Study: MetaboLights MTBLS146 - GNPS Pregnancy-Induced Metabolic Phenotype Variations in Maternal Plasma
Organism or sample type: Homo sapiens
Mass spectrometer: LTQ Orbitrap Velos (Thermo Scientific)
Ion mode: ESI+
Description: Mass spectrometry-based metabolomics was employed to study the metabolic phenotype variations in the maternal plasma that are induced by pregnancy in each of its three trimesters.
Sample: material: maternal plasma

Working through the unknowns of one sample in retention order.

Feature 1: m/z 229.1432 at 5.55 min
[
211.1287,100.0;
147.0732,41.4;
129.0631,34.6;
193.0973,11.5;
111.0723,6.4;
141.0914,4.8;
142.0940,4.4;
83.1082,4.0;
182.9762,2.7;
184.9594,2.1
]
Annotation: Ion C12H21O4+, likely [M+H]+ of C12H20O4; structure open.

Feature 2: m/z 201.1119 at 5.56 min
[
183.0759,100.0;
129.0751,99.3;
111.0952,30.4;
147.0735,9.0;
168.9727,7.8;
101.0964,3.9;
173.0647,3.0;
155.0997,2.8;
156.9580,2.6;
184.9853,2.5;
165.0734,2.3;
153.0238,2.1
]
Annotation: Ion formula probably C10H17O4+. A better scan would help confirm this. Some main peaks are unassigned, so the spectrum may be mixed.

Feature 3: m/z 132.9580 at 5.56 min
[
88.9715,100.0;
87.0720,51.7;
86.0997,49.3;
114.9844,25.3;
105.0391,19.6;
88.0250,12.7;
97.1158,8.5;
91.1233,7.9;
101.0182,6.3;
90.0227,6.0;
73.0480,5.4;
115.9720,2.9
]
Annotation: Reads as inorganic or metal-containing ion. A better scan would help confirm this. (p = 0.75)

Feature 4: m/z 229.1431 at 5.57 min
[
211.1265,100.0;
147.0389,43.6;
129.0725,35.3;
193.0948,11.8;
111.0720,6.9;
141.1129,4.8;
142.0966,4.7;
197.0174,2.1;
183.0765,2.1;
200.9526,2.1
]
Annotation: Ion formula probably C12H21O4+. A better scan would help confirm this. Some main peaks are unassigned, so the spectrum may be mixed.

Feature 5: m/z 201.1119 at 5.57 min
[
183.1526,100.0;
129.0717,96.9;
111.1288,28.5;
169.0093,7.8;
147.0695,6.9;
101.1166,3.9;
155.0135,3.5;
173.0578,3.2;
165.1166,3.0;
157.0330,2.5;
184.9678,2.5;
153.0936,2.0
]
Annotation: Ion formula probably C10H17O4+. A better scan would help confirm this. Some main peaks are unassigned, so the spectrum may be mixed.

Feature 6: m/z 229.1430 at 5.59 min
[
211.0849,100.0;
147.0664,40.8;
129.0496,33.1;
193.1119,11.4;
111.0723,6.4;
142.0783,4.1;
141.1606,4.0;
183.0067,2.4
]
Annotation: Ion formula C12H21O4+; adduct and structure open. A better scan would help confirm this. Some main peaks are unassigned, so the spectrum may be mixed.

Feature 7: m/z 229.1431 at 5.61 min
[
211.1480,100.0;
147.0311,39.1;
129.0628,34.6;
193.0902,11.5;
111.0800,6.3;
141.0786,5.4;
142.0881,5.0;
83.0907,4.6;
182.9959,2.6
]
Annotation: Ion formula probably C12H21O4+. A better scan would help confirm this. Some main peaks are unassigned, so the spectrum may be mixed.

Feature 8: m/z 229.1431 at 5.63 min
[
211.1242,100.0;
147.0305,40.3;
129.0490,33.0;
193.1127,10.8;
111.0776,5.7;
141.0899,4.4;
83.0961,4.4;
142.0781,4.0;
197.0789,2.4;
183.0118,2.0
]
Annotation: Ion formula probably C12H21O4+. A better scan would help confirm this. Some main peaks are unassigned, so the spectrum may be mixed.

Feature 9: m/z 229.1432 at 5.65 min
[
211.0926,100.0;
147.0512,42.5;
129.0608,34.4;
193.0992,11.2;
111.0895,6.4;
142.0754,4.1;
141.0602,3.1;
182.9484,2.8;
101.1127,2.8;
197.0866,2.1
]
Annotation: Ion formula probably C12H21O4+. A better scan would help confirm this. Some main peaks are unassigned, so the spectrum may be mixed.

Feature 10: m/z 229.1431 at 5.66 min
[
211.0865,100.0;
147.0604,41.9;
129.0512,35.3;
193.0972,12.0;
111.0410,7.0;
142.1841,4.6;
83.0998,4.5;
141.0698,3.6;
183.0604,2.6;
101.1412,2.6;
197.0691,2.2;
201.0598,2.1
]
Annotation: Ion formula C12H21O4+; adduct and structure open. A better scan would help confirm this. Some main peaks are unassigned, so the spectrum may be mixed.

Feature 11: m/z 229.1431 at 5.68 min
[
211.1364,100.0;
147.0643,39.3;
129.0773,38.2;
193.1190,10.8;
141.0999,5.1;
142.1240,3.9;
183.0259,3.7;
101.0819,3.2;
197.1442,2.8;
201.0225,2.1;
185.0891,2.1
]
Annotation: Ion formula probably C12H21O4+. A better scan would help confirm this.

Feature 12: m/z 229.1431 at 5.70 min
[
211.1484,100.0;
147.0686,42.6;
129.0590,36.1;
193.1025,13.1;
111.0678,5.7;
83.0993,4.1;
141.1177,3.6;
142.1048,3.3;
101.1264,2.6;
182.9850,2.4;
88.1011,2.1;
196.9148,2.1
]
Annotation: Ion formula probably C12H21O4+. A better scan would help confirm this. Some main peaks are unassigned, so the spectrum may be mixed.

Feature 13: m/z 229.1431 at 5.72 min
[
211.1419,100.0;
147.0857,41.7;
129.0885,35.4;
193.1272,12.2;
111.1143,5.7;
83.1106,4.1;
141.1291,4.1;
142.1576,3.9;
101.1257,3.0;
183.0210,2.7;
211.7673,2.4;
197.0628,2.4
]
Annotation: Ion C12H21O4+, likely [M+H]+ of C12H20O4; structure open. Some main peaks are unassigned, so the spectrum may be mixed.

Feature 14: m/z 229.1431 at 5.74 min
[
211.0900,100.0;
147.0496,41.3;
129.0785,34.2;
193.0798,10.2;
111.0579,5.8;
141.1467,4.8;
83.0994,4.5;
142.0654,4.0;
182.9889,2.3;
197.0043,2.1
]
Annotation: Ion formula probably C12H21O4+. A better scan would help confirm this. Some main peaks are unassigned, so the spectrum may be mixed.

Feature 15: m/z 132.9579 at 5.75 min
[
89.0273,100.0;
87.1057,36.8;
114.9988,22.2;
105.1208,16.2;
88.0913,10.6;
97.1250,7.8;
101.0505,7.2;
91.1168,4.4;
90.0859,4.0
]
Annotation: Reads as inorganic or metal-containing ion. A better scan would help confirm this. (p = 0.70)

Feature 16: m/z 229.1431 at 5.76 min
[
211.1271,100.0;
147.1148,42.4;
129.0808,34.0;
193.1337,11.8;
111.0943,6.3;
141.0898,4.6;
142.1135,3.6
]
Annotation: Ion formula probably C12H21O4+. A better scan would help confirm this. Some main peaks are unassigned, so the spectrum may be mixed.

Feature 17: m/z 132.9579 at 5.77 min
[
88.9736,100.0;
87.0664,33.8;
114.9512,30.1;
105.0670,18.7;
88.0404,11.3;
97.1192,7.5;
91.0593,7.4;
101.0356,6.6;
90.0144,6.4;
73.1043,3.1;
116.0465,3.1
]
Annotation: Reads as inorganic or metal-containing ion. A better scan would help confirm this. (p = 0.75)

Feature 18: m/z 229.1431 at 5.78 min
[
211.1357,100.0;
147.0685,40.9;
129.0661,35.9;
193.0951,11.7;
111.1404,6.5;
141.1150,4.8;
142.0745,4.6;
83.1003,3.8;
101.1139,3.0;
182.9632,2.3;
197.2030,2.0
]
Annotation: Ion C12H21O4+, likely [M+H]+ of C12H20O4; structure open.

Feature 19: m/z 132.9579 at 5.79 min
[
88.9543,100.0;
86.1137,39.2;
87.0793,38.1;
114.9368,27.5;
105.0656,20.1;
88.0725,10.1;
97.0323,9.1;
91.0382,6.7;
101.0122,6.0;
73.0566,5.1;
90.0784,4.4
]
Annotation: Reads as inorganic or metal-containing ion. A better scan would help confirm this. (p = 0.75)
